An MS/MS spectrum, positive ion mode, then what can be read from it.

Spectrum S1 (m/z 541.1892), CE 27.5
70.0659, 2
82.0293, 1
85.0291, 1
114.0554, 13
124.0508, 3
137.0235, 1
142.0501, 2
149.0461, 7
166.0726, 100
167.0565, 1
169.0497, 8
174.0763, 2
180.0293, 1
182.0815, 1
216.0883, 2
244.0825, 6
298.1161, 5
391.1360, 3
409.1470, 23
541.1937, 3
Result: Neutral losses: C5H8O4 to 409.1470. By mass alone: 166.0726 C6H8N5O+, 149.0461 C6H5N4O+, 114.0554 C5H8NO2+.

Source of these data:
Study organism: Helianthus annuus
Instrument: Q Exactive
Dataset: Reference metabolome of Helianthus annuus, several tissues, redundant spectra removed
